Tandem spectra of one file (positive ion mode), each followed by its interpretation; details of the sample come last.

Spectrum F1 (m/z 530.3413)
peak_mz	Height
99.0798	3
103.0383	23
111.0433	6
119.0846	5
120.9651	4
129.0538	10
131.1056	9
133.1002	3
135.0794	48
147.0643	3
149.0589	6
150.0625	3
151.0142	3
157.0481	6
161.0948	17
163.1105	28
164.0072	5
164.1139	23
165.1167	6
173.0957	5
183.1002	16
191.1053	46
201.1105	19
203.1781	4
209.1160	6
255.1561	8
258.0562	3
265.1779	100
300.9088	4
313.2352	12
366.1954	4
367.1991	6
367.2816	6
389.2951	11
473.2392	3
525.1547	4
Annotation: By mass alone: 163.1105 C11H15O+, 135.0794 C9H11O+, 103.0383 C4H7O3+. Formula: undetermined. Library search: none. It comes off at 1172 s.

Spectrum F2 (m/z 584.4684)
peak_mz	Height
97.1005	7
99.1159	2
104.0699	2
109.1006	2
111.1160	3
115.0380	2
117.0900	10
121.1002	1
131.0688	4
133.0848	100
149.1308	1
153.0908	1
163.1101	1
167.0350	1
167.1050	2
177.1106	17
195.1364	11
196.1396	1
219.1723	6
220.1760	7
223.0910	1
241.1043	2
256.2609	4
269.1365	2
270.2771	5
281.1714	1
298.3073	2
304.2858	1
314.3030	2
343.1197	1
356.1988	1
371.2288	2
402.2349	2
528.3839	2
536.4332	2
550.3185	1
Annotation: C30H66NO9+; most likely C30H62O9 as [M+NH4]+. No structure assigned. It comes off at 1212 s.
Possible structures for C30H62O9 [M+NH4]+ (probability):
CCCCCCCCCCCCCCOCCOCCOCCOCCOCCOCCOCCOCCO: 0.50
other: 0.50

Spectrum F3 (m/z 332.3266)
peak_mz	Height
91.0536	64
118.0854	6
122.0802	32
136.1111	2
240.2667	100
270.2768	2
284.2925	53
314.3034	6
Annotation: By mass alone: 122.0802 C4H12NO3+, 118.0854 C5H12NO2+, 91.0536 C7H7+. Formula: undetermined. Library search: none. It comes off at 1302 s.

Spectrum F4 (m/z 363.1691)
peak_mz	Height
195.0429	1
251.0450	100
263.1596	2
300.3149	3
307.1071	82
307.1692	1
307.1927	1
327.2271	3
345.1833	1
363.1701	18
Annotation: Mass differences fit C4H8 to 307.1071. C20H28O4P+; most likely C20H27O4P as [M+H]+. No structure assigned. Class: Organic phosphoric acids and derivatives. It comes off at 1156 s.
Possible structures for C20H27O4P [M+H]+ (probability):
bis(4-tert-butylphenyl) hydrogen phosphate, CC(C)(C)c1ccc(OP(=O)(O)Oc2ccc(C(C)(C)C)cc2)cc1: 0.28
bis(2-tert-butylphenyl) hydrogen phosphate, CC(C)(C)c1ccccc1OP(=O)(O)Oc1ccccc1C(C)(C)C: 0.08
other: 0.64

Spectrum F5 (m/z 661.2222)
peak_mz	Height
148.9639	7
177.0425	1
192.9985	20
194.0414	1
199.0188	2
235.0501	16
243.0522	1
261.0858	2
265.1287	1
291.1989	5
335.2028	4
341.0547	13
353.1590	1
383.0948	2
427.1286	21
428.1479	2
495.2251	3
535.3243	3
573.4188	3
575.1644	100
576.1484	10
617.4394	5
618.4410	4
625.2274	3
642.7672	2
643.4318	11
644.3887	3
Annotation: Ion formula probably C36H37O12+. This scan alone may not settle the call. It comes off at 856 s.
Possible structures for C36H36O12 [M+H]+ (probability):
CC1(C)COC(=O)c2ccccc2C(=O)OCCOC(=O)c2ccccc2C(=O)OCC(C)(C)COC(=O)c2ccccc2C(=O)OC1 (in silico): 0.10
other: 0.90

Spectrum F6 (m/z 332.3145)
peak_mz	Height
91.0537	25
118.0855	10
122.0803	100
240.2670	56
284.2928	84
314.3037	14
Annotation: Mass differences fit H2O to 314.3037. By mass alone: 122.0803 C4H12NO3+, 118.0855 C5H12NO2+, 91.0537 C7H7+. Formula: undetermined. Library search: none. It comes off at 1489 s.

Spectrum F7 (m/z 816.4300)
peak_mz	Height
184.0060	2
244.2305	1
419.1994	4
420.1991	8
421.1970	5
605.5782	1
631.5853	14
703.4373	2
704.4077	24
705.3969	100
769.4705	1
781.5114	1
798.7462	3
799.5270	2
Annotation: Ion formula probably C51H60NO8+. What was isolated is the M+2 isotope of that ion. It comes off at 922 s.

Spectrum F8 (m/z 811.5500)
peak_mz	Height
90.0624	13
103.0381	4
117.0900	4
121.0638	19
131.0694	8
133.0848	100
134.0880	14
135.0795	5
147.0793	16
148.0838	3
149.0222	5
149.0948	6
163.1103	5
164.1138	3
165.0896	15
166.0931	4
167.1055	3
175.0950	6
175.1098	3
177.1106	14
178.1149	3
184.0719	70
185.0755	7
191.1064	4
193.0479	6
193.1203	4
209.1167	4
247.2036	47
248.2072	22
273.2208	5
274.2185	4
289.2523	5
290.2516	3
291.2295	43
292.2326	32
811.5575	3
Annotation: By mass alone: 133.0848 C6H13O3+, 131.0694 C6H11O3+, 121.0638 C8H9O+. Formula: undetermined. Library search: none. It comes off at 848 s.

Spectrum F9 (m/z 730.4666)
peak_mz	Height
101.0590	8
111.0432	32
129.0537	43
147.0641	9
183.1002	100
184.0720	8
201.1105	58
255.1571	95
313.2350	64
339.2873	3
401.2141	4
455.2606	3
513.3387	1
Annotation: Ion formula probably C38H68NO12+. It comes off at 1184 s.

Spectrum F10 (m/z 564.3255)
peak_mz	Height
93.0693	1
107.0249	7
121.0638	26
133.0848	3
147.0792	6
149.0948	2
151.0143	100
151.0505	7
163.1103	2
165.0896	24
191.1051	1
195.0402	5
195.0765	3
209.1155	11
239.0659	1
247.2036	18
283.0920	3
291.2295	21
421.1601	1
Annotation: By mass alone: 121.0638 C8H9O+. Formula candidates: C27H51NO9P+ (100% of fragment height). The first would be C27H50NO9P as [M+H]+. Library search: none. It comes off at 1082 s.

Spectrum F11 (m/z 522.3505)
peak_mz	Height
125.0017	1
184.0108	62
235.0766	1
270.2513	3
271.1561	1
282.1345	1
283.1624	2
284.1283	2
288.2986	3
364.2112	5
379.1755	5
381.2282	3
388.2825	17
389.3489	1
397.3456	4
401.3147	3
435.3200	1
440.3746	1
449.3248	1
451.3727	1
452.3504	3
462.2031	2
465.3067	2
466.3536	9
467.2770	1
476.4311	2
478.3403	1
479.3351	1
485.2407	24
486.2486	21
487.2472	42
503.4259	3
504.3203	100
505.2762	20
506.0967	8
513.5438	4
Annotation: Ion formula probably C26H53NO7P+. It comes off at 1278 s.

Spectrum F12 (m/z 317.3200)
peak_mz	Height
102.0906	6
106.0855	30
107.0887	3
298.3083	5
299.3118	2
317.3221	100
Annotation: By mass alone: 106.0855 C4H12NO2+, 102.0906 C5H12NO+. Formula: undetermined. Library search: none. It comes off at 1078 s.

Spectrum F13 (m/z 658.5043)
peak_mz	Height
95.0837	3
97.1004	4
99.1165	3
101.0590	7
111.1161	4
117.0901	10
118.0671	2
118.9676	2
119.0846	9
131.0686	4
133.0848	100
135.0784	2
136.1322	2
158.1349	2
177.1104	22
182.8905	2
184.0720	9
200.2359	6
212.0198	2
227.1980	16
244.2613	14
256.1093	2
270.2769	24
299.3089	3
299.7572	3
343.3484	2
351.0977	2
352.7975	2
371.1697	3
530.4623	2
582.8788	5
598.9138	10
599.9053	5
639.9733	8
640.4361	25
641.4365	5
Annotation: Ion formula probably C33H72NO11+. Class: Organooxygen compounds. It comes off at 1080 s.

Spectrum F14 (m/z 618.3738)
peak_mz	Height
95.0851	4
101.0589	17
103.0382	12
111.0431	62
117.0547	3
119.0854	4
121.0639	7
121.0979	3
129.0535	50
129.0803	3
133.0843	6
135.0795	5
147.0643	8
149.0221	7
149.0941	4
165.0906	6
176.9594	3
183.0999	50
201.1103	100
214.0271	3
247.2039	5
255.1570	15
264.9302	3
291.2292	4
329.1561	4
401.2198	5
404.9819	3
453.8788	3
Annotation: By mass alone: 129.0535 C6H9O3+, 111.0431 C6H7O2+, 101.0589 C5H9O2+. Formula: undetermined. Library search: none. It comes off at 1102 s.

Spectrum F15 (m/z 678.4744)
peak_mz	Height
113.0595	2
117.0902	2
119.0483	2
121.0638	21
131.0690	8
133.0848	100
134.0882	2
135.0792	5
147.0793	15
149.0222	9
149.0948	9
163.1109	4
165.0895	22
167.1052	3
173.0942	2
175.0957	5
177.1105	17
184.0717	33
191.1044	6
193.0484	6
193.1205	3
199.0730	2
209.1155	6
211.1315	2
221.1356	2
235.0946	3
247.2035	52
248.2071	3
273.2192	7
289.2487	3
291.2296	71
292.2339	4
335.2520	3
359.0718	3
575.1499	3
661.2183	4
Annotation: By mass alone: 149.0948 C10H13O+, 133.0848 C6H13O3+, 121.0638 C8H9O+. Formula: undetermined. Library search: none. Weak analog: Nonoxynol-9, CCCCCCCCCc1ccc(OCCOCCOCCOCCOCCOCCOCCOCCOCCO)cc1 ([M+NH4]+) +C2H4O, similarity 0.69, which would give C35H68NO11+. It comes off at 1067 s.

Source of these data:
Organism: Homo sapiens
Instrument: LTQ Orbitrap Velos
Preparation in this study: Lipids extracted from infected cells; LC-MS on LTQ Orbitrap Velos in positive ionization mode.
Study design: Lipidomics of human 2B4 cells mock-infected or infected with icSARS-CoV or the icSARS-CoV delta ORF6 mutant at MOI 5. Cells were harvested over a time course from 0 to 72 h post-infection, with replicates per group.
Time: 36 h post-infection
Treatment: icSARS-CoV infection
Dose: MOI 5
Material: cells
Strain: 2B4
Method: lipidomics, positive ionization, LTQ Orbitrap Velos
Data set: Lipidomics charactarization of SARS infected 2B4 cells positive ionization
